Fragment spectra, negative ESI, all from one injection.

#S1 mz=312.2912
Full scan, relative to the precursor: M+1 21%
312.2914 999 C19H38NO2- (precursor)
264.2700 522 C18H34N- loss of CH4O2
274.8811 115
221.0701 78
Assignment: Ion formula probably C19H38NO2-. Retention 650 s.

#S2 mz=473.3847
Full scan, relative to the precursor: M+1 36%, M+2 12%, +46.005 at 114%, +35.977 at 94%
473.3853 999 C27H53O6- (precursor)
219.0875 149 C9H15O6-
387.2760 135 C21H39O6- loss of C6H14
457.3548 93 C26H49O6- loss of CH4
220.0863 74
458.3508 60
222.1589 50
Assignment: Ion formula probably C27H53O6-. Another ion of the same compound would help confirm this. Retention 650 s.

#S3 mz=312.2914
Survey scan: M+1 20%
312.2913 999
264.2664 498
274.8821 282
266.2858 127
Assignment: Ion formula C19H38NO2-; adduct and structure open. This scan alone may not settle the call. Retention 653 s.

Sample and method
Organism: Asparagopsis taxiformis
Instrument: Bruker timsTOF
Time: Summer
Material: gametophyte thalli
Extract: crude extract
Sampling year: 2022
Run details: chromatography: Reversed phase; Phenomenex Kinetex C18 (50 x 2.1mm,1.7um); temp: 24
Dataset: Seasonal Signatures in Asparagopsis taxiformis (Rhodophyta) Holobiont: Linking Epiphytic Microbial Communities, Metabolite Profiles, and Bioactivity
Accession: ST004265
